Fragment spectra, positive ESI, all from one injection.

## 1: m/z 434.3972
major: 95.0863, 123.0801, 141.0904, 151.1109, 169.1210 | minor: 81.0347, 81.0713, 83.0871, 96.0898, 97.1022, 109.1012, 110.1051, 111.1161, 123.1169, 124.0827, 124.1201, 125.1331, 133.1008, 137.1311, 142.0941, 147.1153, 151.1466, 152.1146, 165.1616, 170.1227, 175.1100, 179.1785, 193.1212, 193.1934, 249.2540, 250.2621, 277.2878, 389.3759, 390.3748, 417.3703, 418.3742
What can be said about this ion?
C28H52NO2+; most likely C28H48O2 as [M+NH4]+. No structure assigned. (p = 0.83). RT = 17.4 min.
Peaks: 81.0713 C6H9+ | 83.0871 C6H11+ | 95.0863 C7H11+ | 97.1022 C7H13+ | 109.1012 C8H13+ | 111.1161 C8H15+ | 123.0801 C8H11O+ | 123.1169 C9H15+ | 125.1331 C9H17+ | 133.1008 C10H13+ | 137.1311 C10H17+ | 141.0904 C8H13O2+ | 151.1109 C10H15O+ | 151.1466 C11H19+ | 169.1210 C10H17O2+ | 175.1100 C12H15O+ | 277.2878 C20H37+ | 389.3759 C27H49O+ | 417.3703 C28H49O2+

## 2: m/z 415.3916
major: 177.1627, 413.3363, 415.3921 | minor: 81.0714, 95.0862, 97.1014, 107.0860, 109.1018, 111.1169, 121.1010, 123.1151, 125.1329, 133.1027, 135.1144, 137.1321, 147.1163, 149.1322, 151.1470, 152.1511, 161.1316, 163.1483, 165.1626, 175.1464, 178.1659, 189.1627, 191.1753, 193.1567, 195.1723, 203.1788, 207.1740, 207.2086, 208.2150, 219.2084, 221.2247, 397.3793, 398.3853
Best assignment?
C29H51O+; most likely C29H50O as [M+H]+. No structure assigned. (p = 0.82). RT = 17.4 min.
Peaks: 81.0714 C6H9+ | 95.0862 C7H11+ | 97.1014 C7H13+ | 107.0860 C8H11+ | 109.1018 C8H13+ | 111.1169 C8H15+ | 121.1010 C9H13+ | 123.1151 C9H15+ | 125.1329 C9H17+ | 133.1027 C10H13+ | 137.1321 C10H17+ | 147.1163 C11H15+ | 149.1322 C11H17+ | 151.1470 C11H19+ | 161.1316 C12H17+ | 163.1483 C12H19+ | 165.1626 C12H21+ | 175.1464 C13H19+ | 177.1627 C13H21+ | 189.1627 C14H21+ | 193.1567 C13H21O+ | 195.1723 C13H23O+ | 203.1788 C15H23+ | 207.1740 C14H23O+ | 207.2086 C15H27+ | 219.2084 C16H27+ | 221.2247 C16H29+ | 397.3793 C29H49+ | 415.3921 C29H51O+ (precursor)

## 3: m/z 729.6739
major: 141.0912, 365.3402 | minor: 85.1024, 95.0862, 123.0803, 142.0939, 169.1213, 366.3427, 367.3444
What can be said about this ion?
Best ion formula, uncertain: C48H89O4+. (p = 0.58). RT = 17.1 min.
Peaks: 95.0862 C7H11+ | 123.0803 C8H11O+ | 141.0912 C8H13O2+ | 169.1213 C10H17O2+ | 365.3402 C24H45O2+

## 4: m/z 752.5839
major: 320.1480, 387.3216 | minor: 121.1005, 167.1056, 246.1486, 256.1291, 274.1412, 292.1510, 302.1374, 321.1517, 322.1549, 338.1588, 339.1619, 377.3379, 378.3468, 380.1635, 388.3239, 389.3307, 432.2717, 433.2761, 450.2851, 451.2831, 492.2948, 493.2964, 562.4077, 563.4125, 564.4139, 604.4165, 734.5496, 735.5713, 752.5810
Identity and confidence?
Ranked ion formulas (unconfirmed): C47H78NO6+, score 0.22. RT = 17.2 min

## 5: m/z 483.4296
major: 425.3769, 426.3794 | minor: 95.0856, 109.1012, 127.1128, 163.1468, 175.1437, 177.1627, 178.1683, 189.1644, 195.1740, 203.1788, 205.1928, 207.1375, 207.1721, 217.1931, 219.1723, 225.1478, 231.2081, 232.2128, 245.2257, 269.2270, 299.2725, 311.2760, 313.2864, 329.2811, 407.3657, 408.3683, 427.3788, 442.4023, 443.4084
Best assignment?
Best ion formula, uncertain: C32H55N2O+. (p = 0.55). RT = 16.9 min.
Peaks: 163.1468 C12H19+ | 177.1627 C13H21+ | 231.2081 C17H27+ | 245.2257 C18H29+ | 299.2725 C22H35+ | 407.3657 C30H47+ | 425.3769 C30H49O+ | 442.4023 C30H52NO+

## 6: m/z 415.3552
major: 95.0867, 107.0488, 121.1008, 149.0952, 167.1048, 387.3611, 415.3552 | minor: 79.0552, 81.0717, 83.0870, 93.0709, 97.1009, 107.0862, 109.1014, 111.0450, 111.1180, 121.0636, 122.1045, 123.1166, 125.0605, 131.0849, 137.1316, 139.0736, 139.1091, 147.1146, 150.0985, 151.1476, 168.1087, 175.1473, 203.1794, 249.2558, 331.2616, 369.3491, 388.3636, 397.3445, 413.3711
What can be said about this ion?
Best ion formula, uncertain: C28H47O2+. (p = 0.86). RT = 16.9 min.
Peaks: 79.0552 C6H7+ | 83.0870 C6H11+ | 93.0709 C7H9+ | 95.0867 C7H11+ | 97.1009 C7H13+ | 107.0488 C7H7O+ | 107.0862 C8H11+ | 109.1014 C8H13+ | 111.0450 C6H7O2+ | 111.1180 C8H15+ | 121.0636 C8H9O+ | 121.1008 C9H13+ | 123.1166 C9H15+ | 125.0605 C7H9O2+ | 131.0849 C10H11+ | 137.1316 C10H17+ | 139.0736 C8H11O2+ | 149.0952 C10H13O+ | 151.1476 C11H19+ | 167.1048 C10H15O2+ | 175.1473 C13H19+ | 203.1794 C15H23+ | 249.2558 C18H33+ | 331.2616 C22H35O2+ | 369.3491 C27H45+ | 387.3611 C27H47O+ | 397.3445 C28H45O+ | 415.3552 C28H47O2+ (precursor)

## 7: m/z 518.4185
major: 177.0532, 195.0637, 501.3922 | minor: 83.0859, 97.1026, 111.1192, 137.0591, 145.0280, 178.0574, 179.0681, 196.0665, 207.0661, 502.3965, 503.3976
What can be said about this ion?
C32H56NO4+; most likely C32H52O4 as [M+NH4]+. No structure assigned. Likely class: Cinnamic acids and derivatives. (p = 0.85). RT = 17.1 min.
Structure candidates for C32H52O4 [M+NH4]+, most likely first: CCCCCCCCC=CCCCCCCCCCCCCOC(=O)C=Cc1ccc(O)c(OC)c1 (in silico) 0.17 | something else 0.83
Peaks: 137.0591 C8H9O2+ | 145.0280 C9H5O2+ | 177.0532 C10H9O3+ | 195.0637 C10H11O4+ | 501.3922 C32H53O4+

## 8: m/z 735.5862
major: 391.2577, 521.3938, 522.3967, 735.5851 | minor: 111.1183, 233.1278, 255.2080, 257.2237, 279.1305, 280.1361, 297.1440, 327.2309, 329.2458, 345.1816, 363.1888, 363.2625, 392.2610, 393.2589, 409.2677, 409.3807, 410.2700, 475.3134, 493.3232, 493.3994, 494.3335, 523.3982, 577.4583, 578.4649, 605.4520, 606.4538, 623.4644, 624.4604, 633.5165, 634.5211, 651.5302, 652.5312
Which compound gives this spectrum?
Best ion formula, uncertain: C43H79N2O7+. (p = 0.70). RT = 17.4 min.
Peaks: 391.2577 C22H35N2O4+ | 409.2677 C22H37N2O5+ | 521.3938 C30H53N2O5+ | 605.4520 C35H61N2O6+ | 623.4644 C35H63N2O7+ | 735.5851 C43H79N2O7+ (precursor)

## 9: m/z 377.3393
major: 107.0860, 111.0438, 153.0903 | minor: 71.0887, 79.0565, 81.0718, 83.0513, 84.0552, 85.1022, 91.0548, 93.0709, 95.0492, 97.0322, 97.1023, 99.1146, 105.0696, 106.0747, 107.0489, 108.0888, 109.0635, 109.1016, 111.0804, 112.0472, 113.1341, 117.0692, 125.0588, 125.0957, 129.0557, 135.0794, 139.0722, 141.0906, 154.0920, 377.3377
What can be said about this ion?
Ranked ion formulas (unconfirmed): C25H45O2+, score 0.62. If C25H45O2+: fragment formulas: 153.0903 C9H13O2+, 135.0794 C9H11O+, 125.0957 C8H13O+, 111.0438 C6H7O2+, 109.1016 C8H13+, 107.0860 C8H11+, 107.0489 C7H7O+, 93.0709 C7H9+, 85.1022 C6H13+. RT = 16.9 min

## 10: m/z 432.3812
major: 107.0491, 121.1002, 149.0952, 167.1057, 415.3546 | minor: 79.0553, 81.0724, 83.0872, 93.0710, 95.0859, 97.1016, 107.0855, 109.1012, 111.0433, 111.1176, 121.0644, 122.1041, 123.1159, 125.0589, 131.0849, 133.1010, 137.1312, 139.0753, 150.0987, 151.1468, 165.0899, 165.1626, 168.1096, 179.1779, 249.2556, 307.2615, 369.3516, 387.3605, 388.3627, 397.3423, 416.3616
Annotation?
Best ion formula, uncertain: C28H50NO2+. A better scan would help confirm this. (p = 0.79). RT = 17.0 min.
Peaks: 93.0710 C7H9+ | 95.0859 C7H11+ | 97.1016 C7H13+ | 107.0491 C7H7O+ | 109.1012 C8H13+ | 111.0433 C6H7O2+ | 111.1176 C8H15+ | 121.0644 C8H9O+ | 121.1002 C9H13+ | 123.1159 C9H15+ | 125.0589 C7H9O2+ | 131.0849 C10H11+ | 137.1312 C10H17+ | 139.0753 C8H11O2+ | 149.0952 C10H13O+ | 151.1468 C11H19+ | 165.0899 C10H13O2+ | 167.1057 C10H15O2+ | 249.2556 C18H33+ | 369.3516 C27H45+ | 387.3605 C27H47O+ | 415.3546 C28H47O2+

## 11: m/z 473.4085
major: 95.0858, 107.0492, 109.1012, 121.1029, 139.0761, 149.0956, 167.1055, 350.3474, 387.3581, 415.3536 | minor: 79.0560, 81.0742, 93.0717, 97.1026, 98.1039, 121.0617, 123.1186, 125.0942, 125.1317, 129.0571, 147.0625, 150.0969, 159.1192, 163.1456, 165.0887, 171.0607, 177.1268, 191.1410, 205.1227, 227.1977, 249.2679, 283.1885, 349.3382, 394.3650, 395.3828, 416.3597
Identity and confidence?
Best ion formula, uncertain: C30H53N2O2+. Another ion of the same compound would help confirm this. (p = 0.70). RT = 17.0 min.
Peaks: 95.0858 C7H11+ | 97.1026 C7H13+ | 107.0492 C7H7O+ | 109.1012 C8H13+ | 121.1029 C9H13+ | 125.0942 C8H13O+ | 125.1317 C9H17+ | 139.0761 C8H11O2+ | 149.0956 C10H13O+ | 163.1456 C7H19N2O2+ | 167.1055 C10H15O2+ | 177.1268 C12H17O+ | 191.1410 C13H19O+ | 205.1227 C13H17O2+ | 227.1977 C14H27O2+ | 387.3581 C27H47O+ | 394.3650 C25H48NO2+ | 415.3536 C28H47O2+

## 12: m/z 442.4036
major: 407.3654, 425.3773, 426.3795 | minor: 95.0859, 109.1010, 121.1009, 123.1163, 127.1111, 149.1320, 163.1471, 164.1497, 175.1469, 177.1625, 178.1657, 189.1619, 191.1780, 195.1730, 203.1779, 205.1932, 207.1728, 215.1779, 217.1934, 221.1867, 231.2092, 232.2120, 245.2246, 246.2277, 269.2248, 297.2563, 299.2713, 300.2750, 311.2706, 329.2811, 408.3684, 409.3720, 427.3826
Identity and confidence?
Best ion formula, uncertain: C30H52NO+. Another ion of the same compound would help confirm this. (p = 0.86). RT = 17.0 min.
Peaks: 163.1471 C12H19+ | 177.1625 C13H21+ | 195.1730 C13H23O+ | 203.1779 C15H23+ | 205.1932 C15H25+ | 217.1934 C16H25+ | 231.2092 C17H27+ | 245.2246 C18H29+ | 299.2713 C22H35+ | 407.3654 C30H47+ | 425.3773 C30H49O+

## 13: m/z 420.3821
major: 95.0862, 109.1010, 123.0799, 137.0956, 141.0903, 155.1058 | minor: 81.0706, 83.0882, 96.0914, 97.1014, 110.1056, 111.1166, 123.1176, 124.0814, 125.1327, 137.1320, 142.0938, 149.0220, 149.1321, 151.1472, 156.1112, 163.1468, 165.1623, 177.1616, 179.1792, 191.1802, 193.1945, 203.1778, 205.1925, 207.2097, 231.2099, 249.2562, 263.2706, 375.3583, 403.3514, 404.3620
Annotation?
C27H50NO2+; most likely C27H46O2 as [M+NH4]+. No structure assigned. (p = 0.72). RT = 17.0 min.
Peaks: 81.0706 C6H9+ | 95.0862 C7H11+ | 97.1014 C7H13+ | 109.1010 C8H13+ | 111.1166 C8H15+ | 123.0799 C8H11O+ | 123.1176 C9H15+ | 137.0956 C9H13O+ | 137.1320 C10H17+ | 141.0903 C8H13O2+ | 149.1321 C11H17+ | 151.1472 C11H19+ | 155.1058 C9H15O2+ | 165.1623 C12H21+ | 177.1616 C13H21+ | 179.1792 C13H23+ | 203.1778 C15H23+ | 249.2562 C18H33+ | 263.2706 C19H35+ | 375.3583 C26H47O+

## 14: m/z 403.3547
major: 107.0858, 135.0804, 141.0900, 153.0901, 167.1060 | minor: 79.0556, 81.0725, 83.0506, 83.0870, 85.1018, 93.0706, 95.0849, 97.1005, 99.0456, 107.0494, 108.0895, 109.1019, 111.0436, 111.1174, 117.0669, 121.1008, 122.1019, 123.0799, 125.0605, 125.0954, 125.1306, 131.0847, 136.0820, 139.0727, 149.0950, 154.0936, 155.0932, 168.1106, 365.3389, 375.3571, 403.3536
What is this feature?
Ranked ion formulas (unconfirmed): C27H47O2+, score 0.66. If C27H47O2+: peaks explained: 365.3389 C24H45O2+, 167.1060 C10H15O2+, 153.0901 C9H13O2+, 149.0950 C10H13O+, 141.0900 C8H13O2+, 135.0804 C9H11O+, 125.0954 C8H13O+, 125.0605 C7H9O2+, 123.0799 C8H11O+, 121.1008 C9H13+, 111.0436 C6H7O2+, 109.1019 C8H13+, 107.0858 C8H11+, 107.0494 C7H7O+, 97.1005 C7H13+, 95.0849 C7H11+, 93.0706 C7H9+, 83.0870 C6H11+, 79.0556 C6H7+. RT = 17.3 min

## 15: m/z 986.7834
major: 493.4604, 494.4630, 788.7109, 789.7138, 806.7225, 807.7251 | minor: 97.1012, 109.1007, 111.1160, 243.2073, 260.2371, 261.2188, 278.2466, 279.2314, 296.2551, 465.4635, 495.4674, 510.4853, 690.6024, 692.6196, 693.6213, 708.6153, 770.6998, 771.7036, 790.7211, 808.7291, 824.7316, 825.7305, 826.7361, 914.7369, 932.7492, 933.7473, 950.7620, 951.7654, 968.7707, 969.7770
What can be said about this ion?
Neutral losses: H2O to 968.7707, C6H10O5 to 824.7316, C6H12O6 to 806.7225. RT = 17.0 min

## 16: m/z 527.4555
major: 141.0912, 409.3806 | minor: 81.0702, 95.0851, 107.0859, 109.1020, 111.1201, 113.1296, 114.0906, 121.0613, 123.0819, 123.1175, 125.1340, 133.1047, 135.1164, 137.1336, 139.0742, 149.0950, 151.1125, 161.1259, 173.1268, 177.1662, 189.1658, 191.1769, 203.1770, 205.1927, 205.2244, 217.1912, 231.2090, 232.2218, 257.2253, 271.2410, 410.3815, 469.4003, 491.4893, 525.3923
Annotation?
Best ion formula, uncertain: C34H59N2O2+. Another ion of the same compound would help confirm this. (p = 0.84). RT = 17.5 min.
Peaks: 81.0702 C6H9+ | 95.0851 C7H11+ | 107.0859 C8H11+ | 109.1020 C8H13+ | 114.0906 C6H12NO+ | 123.0819 C8H11O+ | 123.1175 C9H15+ | 125.1340 C9H17+ | 135.1164 C10H15+ | 137.1336 C10H17+ | 139.0742 C8H11O2+ | 141.0912 C8H13O2+ | 149.0950 C10H13O+ | 151.1125 C10H15O+ | 173.1268 C8H17N2O2+ | 217.1912 C11H25N2O2+ | 257.2253 C19H29+ | 271.2410 C20H31+ | 469.4003 C32H53O2+

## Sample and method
Source: Euphorbia milii
Mass spectrometer: Maxis II q-TOF
Preparation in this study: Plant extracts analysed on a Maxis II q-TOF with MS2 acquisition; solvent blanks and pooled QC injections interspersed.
Material: stem
Data set: Various plant parts
Repository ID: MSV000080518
